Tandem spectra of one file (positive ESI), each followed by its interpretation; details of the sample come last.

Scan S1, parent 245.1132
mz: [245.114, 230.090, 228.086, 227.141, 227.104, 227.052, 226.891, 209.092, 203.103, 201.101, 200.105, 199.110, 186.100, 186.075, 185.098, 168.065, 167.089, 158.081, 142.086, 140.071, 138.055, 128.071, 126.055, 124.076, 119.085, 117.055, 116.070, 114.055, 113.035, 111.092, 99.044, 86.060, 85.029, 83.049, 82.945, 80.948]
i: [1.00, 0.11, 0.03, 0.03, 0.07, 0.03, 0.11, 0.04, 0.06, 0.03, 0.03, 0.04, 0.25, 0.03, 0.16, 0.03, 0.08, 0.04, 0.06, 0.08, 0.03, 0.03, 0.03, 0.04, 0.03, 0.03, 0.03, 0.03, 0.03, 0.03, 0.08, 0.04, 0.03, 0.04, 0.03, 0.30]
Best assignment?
Neutral losses: H2O to 227.104, 2 H2O to 209.092, C2H2O to 203.103, C5H7NO3 to 116.070. By mass alone: 168.065 C8H10NO3+, 158.081 C7H12NO3+, 142.086 C7H12NO2+, 140.071 C7H10NO2+, 138.055 C7H8NO2+, 128.071 C6H10NO2+, 126.055 C6H8NO2+, 124.076 C7H10NO+, 119.085 C9H11+, 117.055 C5H9O3+, 116.070 C5H10NO2+, 114.055 C5H8NO2+, 113.035 C4H5N2O2+, 111.092 C6H11N2+, 99.044 C5H7O2+, 86.060 C4H8NO+, 85.029 C4H5O2+, 83.049 C5H7O+. Elutes at 0.8 min.

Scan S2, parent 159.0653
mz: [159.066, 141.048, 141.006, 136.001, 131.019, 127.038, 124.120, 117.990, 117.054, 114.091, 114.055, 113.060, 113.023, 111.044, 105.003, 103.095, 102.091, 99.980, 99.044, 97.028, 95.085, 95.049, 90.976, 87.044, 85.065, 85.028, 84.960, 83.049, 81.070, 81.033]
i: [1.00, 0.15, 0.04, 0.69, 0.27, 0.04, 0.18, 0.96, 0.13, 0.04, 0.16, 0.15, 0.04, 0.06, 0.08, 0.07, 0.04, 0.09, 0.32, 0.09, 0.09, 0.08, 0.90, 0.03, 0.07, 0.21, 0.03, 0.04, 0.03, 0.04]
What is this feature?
Composition C7H11O4+; not identified further. This scan alone may not settle the call. Elutes at 0.8 min.

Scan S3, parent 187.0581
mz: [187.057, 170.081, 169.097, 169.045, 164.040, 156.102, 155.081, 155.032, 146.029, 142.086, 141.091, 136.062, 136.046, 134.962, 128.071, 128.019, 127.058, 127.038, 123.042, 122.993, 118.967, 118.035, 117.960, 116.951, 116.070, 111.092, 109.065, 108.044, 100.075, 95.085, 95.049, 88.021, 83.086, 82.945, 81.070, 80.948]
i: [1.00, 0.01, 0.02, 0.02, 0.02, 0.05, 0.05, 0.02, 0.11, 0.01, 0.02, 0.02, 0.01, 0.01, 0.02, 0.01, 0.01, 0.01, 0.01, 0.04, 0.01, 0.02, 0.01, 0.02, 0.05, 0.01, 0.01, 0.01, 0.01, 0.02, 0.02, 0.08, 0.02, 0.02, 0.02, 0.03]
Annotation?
Tentative composition C6H12NaO5+. This scan alone may not settle the call. Elutes at 0.8 min.

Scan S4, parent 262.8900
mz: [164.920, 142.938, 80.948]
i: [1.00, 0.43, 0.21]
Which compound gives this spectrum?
Likely inorganic or metal-containing ion. This scan alone may not settle the call. Elutes at 0.8 min.

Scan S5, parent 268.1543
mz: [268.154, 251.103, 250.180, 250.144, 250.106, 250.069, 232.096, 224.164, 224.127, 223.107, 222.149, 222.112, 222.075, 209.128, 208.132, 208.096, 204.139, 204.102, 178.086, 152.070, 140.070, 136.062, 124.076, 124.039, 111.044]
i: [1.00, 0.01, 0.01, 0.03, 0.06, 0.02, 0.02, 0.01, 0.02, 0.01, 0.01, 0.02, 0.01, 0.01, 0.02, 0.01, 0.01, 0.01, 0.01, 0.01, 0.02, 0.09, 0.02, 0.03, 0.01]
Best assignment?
Tentative composition C14H22NO4+. This scan alone may not settle the call. Elutes at 0.9 min.

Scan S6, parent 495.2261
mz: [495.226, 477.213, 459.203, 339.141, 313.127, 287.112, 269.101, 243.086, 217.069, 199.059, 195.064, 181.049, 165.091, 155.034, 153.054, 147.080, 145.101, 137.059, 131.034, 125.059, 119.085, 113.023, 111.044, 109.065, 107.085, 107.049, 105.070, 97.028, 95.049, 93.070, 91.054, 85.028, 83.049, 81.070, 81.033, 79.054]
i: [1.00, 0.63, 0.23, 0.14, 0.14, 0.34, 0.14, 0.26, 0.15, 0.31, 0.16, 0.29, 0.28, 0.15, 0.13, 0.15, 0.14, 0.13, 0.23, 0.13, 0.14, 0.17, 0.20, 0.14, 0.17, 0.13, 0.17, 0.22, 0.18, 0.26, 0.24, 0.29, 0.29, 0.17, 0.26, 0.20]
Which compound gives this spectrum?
Candidate ion formulas, none certain: C22H39O10S+ (score 0.61, explains 100%). If C22H39O10S+: assigned ions: 477.213 C22H37O9S+, 459.203 C22H35O8S+, 313.127 C15H21O7+, 287.112 C13H19O7+, 269.101 C13H17O6+, 243.086 C11H15O6+, 199.059 C9H11O5+, 195.064 C10H11O4+, 181.049 C9H9O4+, 165.091 C10H13O2+, 155.034 C7H7O4+, 153.054 C8H9O3+, 147.080 C10H11O+, 145.101 C11H13+, 137.059 C8H9O2+, 131.034 C5H7O4+, 125.059 C7H9O2+, 119.085 C9H11+, 113.023 C5H5O3+, 111.044 C6H7O2+, 109.065 C7H9O+, 107.085 C8H11+, 107.049 C7H7O+, 105.070 C8H9+, 97.028 C5H5O2+, 95.049 C6H7O+, 93.070 C7H9+, 91.054 C7H7+, 85.028 C4H5O2+, 83.049 C5H7O+, 81.070 C6H9+, 81.033 C5H5O+, 79.054 C6H7+. Elutes at 0.9 min.

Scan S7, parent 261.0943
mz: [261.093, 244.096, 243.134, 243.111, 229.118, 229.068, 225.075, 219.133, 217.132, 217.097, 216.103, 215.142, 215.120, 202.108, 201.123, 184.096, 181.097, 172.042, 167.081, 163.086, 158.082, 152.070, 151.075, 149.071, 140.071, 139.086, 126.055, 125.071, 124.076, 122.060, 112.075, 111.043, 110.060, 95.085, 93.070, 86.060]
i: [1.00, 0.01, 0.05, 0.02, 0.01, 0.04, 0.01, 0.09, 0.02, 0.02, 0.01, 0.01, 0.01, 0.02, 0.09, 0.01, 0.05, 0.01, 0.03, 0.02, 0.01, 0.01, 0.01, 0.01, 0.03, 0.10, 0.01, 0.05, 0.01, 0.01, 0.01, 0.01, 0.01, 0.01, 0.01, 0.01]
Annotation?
Tentative composition C9H18NaO7+. Elutes at 0.9 min.

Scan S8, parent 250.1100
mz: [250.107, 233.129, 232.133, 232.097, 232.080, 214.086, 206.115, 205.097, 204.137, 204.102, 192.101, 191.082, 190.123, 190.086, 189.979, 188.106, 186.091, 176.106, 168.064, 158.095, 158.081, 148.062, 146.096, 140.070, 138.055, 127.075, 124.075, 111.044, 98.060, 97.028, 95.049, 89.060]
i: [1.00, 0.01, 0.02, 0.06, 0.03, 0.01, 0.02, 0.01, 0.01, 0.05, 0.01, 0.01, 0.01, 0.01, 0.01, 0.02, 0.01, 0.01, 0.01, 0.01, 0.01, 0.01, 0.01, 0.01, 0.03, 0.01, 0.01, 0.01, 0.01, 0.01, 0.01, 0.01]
ion: ["C13H16NO4+ (precursor)", null, null, "C13H14NO3+ loss of H2O", null, "C13H12NO2+ loss of 2 H2O", null, null, null, "C12H14NO2+ loss of CH2O2", "C11H14NO2+ loss of C2H2O2", null, null, "C11H12NO2+ loss of C2H4O2", null, "C12H14NO+ loss of CH2O3", "C12H12NO+ loss of CH2O2 + H2O", "C11H14NO+ loss of C2H2O3", "C8H10NO3+ loss of C5H6O", "C11H12N+ loss of C2H4O4", "C7H12NO3+ loss of C6H4O", null, "C10H12N+ loss of C3H4O4", "C7H10NO2+ loss of C6H6O2", "C7H8NO2+ loss of C6H8O2", "C7H11O2+ loss of C6H5NO2", "C7H10NO+ loss of C6H6O3", "C6H7O2+ loss of C7H9NO2", "C5H8NO+ loss of C8H8O3", "C5H5O2+ loss of C8H11NO2", "C6H7O+ loss of C7H9NO3", "C4H9O2+ loss of C9H7NO2"]
Best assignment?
Tentative composition C13H16NO4+. Elutes at 0.9 min.

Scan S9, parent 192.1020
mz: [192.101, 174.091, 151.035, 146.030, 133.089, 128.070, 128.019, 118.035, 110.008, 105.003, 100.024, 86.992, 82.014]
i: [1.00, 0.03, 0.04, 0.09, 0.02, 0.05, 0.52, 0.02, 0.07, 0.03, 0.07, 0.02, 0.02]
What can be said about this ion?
Tentative composition C11H14NO2+. This scan alone may not settle the call. Elutes at 0.9 min.

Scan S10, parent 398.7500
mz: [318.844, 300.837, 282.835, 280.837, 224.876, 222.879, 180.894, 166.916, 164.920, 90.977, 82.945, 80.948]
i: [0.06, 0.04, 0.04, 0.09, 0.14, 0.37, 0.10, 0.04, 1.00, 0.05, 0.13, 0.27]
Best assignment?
Likely inorganic or metal-containing ion. Elutes at 0.8 min.

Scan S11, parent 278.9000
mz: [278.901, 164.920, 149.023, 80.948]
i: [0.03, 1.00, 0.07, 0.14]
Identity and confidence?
Likely inorganic or metal-containing ion. Elutes at 0.8 min.

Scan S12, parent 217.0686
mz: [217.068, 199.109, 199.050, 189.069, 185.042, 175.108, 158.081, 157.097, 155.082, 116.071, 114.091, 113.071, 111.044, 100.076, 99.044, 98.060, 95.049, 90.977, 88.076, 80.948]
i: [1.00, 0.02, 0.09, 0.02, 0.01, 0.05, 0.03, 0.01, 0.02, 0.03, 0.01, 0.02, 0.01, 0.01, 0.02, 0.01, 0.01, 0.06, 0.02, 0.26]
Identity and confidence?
Likely inorganic or metal-containing ion. This scan alone may not settle the call. Elutes at 0.9 min.

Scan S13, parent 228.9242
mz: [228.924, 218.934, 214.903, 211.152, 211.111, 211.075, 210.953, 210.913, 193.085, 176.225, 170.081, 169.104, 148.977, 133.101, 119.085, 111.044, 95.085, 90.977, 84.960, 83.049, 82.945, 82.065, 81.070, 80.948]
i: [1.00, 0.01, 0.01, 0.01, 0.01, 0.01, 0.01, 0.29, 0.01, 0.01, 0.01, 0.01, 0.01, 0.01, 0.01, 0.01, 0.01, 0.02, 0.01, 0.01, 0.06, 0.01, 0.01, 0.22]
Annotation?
Likely inorganic or metal-containing ion. Elutes at 0.8 min.

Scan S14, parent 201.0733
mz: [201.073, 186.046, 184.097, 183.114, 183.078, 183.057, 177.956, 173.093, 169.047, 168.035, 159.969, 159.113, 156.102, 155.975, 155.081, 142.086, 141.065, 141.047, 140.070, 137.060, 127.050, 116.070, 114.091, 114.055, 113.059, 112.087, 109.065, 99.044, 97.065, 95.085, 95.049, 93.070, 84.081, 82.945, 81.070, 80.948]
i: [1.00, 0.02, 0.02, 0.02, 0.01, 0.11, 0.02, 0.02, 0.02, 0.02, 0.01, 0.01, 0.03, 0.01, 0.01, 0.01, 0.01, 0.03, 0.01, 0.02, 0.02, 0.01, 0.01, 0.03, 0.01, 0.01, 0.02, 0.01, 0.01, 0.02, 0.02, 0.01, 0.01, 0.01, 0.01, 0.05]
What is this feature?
Tentative composition C7H14NaO5+. This scan alone may not settle the call. Elutes at 0.9 min.

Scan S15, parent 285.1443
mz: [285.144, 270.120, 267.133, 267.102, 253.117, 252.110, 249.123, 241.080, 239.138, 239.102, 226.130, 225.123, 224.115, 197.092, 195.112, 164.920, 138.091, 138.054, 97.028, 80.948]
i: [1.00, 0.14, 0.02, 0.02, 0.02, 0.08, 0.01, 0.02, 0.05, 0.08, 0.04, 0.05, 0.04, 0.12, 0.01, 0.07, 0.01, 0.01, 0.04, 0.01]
ion: ["C13H21N2O5+ (precursor)", "C12H18N2O5+•", "C13H19N2O4+ loss of H2O", null, "C12H17N2O4+ loss of CH4O", "C12H16N2O4+•", "C13H17N2O3+ loss of 2 H2O", null, "C12H19N2O3+ loss of CH2O2", "C11H15N2O4+ loss of C2H6O", null, "C11H17N2O3+ (piece *N=C1CC(O)(CO)CC(NC=CC)=C1OC)", "C11H16N2O3+•", "C9H13N2O3+ loss of C4H8O2", "C10H15N2O2+ loss of C3H6O3", null, "C8H12NO+ loss of C5H9NO4", "C7H8NO2+ loss of C6H13NO3", "C5H5O2+ loss of C8H16N2O3", null]
Annotation?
Likely Palythene, CC=CNC1=C(OC)C(=NCC(=O)O)CC(O)(CO)C1 (C13H20N2O5, [M+H]+). Likely class: Carboxylic acids and derivatives. Elutes at 0.9 min.
Structure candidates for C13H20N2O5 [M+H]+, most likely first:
Palythene, CC=CNC1=C(OC)C(=NCC(=O)O)CC(O)(CO)C1 (75%)
none of these (25%)
